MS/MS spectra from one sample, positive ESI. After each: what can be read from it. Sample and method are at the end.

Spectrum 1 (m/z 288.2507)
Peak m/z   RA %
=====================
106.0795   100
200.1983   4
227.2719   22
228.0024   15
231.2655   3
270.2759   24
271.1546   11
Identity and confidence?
Ion formula probably C16H34NO3+. Much of the strong signal is not assigned to this ion. Eluted at 537 s.

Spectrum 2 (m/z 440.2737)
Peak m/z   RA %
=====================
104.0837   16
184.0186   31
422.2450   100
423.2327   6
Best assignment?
Ion formula C20H43NO7P+; adduct and structure open. A better scan would help confirm this. Eluted at 564 s.

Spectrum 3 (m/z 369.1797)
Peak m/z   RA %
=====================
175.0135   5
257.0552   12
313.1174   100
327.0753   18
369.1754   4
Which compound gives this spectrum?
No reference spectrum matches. Formula candidates: C19H30O5P+ (56% of fragment height). Precursor loses C4H8 to 313.1174. Eluted at 597 s.

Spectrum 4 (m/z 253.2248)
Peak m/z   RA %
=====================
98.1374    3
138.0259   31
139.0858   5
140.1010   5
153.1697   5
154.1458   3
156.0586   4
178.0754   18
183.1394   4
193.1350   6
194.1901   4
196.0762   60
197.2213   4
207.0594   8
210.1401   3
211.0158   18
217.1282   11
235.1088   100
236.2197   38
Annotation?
Ion formula C15H29N2O+; adduct and structure open. A better scan would help confirm this. Much of the strong signal is not assigned to this ion. Eluted at 586 s.

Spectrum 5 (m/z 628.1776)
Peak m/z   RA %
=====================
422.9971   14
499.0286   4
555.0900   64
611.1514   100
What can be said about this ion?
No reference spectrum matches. Formula candidates: C22H34N3O18+ (69% of fragment height). Under C22H34N3O18+: fragments: 611.1514 C22H31N2O18+, 555.0900 C18H23N2O18+, 422.9971 C8H11N2O18+. Precursor loses NH3 to 611.1514. Eluted at 532 s.

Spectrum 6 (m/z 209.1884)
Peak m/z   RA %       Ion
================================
93.0694    1
95.0850    10         C7H11+ loss of C7H14O
97.0642    1
97.1005    1
107.0849   5          C8H11+ loss of C6H14O
109.1005   6          C8H13+ loss of C6H12O
111.0797   3          C7H11O+ loss of C7H14
121.1003   4          C9H13+ loss of C5H12O
123.1160   2          C9H15+ loss of C5H10O
125.0952   14         C8H13O+ loss of C6H12
135.1158   11         C10H15+ loss of C4H10O
139.1108   3          C9H15O+ loss of C5H10
149.1315   2          C11H17+ loss of C3H8O
151.1218   2
151.1471   3          C11H19+ loss of C3H6O
152.1059   37
153.1262   14         C10H17O+ loss of C4H8
167.1418   5          C11H19O+ loss of C3H6
191.1519   2
191.1781   4          C14H23+ loss of H2O
192.1370   7
209.1885   100        C14H25O+ precursor
Annotation?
Likely formula C14H24O ([M+H]+, ion C14H25O+). Eluted at 575 s.

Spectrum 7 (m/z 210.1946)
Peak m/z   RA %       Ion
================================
95.0851    4
96.0804    7          C6H10N+ loss of C6H14N2
98.0958    22         C6H12N+ loss of C6H12N2
113.1065   7          C6H13N2+ loss of C6H11N
128.0699   5
136.1131   4
136.1179   4
138.1267   32         C9H16N+ loss of C3H8N2
148.1113   11
149.1188   22         C10H15N+•
150.0903   17
150.1270   4
152.1059   7
153.1090   15
153.1374   100        C9H17N2+ loss of C3H7N
154.1285   4
164.1057   16
168.0752   5
168.1004   5
178.1200   3
192.1369   9
193.1419   4
193.1684   17         C12H21N2+ loss of NH3
210.1937   48         C12H24N3+ precursor
Which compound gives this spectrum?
Likely formula C12H23N3 ([M+H]+, ion C12H24N3+). Eluted at 556 s.

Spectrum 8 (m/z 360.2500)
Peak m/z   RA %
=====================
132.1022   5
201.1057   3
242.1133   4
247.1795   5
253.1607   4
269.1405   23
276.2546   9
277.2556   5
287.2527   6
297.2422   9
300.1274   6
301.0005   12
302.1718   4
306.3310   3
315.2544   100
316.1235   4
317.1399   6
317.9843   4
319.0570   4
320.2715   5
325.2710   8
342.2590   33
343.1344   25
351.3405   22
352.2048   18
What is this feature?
Ion formula probably C22H34NO3+. Much of the strong signal is not assigned to this ion. Eluted at 541 s.

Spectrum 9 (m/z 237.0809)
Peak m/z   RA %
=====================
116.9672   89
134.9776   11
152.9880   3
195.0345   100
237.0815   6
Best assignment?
Likely calcium adduct ion: CaC8H21O3S+. Eluted at 546 s.

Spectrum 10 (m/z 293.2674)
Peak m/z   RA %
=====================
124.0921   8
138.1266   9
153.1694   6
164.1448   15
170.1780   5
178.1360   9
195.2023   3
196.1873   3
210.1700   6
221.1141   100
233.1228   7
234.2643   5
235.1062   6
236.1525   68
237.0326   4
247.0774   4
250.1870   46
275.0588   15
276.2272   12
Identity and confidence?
Ion formula C17H33N4+; adduct and structure open. A better scan would help confirm this. Much of the strong signal is not assigned to this ion. Eluted at 527 s.

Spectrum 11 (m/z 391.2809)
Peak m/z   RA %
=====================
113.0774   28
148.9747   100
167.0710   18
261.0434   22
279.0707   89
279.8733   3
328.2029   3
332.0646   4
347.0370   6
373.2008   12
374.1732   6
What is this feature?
Ion formula probably C24H39O4+. A better scan would help confirm this. Much of the strong signal is not assigned to this ion. Eluted at 530 s.

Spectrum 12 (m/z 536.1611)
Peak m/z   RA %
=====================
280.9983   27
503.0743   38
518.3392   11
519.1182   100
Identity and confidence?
Likely siloxane background ion. A better scan would help confirm this. Eluted at 599 s.

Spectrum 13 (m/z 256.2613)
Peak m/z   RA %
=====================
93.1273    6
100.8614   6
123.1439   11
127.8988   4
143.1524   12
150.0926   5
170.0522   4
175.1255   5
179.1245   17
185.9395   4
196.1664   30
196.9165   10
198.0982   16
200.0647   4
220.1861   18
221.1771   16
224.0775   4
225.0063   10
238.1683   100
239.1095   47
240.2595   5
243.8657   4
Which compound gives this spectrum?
Ion formula probably C16H34NO+. Much of the strong signal is not assigned to this ion. Eluted at 565 s.

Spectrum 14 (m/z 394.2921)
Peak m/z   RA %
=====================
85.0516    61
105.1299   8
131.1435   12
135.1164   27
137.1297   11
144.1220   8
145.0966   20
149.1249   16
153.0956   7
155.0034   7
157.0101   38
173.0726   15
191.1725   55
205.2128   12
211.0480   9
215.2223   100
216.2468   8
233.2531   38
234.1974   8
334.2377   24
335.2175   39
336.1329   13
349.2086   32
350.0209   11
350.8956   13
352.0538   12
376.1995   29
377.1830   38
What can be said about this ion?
Ion formula probably C23H40NO4+. Eluted at 609 s.

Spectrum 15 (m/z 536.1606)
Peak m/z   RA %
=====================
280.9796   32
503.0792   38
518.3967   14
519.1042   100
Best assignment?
Likely siloxane background ion. A better scan would help confirm this. Eluted at 532 s.

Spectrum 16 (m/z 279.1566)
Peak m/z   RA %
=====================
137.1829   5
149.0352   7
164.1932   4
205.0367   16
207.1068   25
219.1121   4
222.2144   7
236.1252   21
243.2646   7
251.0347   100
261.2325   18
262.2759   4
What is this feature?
Ion formula probably C16H23O4+. A better scan would help confirm this. Much of the strong signal is not assigned to this ion. Eluted at 566 s.

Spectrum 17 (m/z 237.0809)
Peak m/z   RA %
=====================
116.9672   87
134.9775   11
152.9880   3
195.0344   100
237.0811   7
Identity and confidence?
Likely calcium adduct ion: CaC8H21O3S+. Eluted at 612 s.

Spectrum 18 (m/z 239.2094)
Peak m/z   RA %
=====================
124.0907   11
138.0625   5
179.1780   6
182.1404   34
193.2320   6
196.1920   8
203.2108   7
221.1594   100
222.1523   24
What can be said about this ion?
Ion formula C14H27N2O+; adduct and structure open. A better scan would help confirm this. Much of the strong signal is not assigned to this ion. Eluted at 551 s.

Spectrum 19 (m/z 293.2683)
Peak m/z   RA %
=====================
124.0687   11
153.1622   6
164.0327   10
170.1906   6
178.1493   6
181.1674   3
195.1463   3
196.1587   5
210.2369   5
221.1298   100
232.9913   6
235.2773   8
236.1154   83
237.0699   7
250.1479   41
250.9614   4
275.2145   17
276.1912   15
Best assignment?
Ion formula C17H33N4+; adduct and structure open. A better scan would help confirm this. Much of the strong signal is not assigned to this ion. Eluted at 593 s.

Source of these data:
Source: Mus musculus
Strain: C57BL/6J
Method: LC-MS/MS lipidomics, HSS T3 column, Velos Orbitrap, positive mode
Material: lung
Dataset: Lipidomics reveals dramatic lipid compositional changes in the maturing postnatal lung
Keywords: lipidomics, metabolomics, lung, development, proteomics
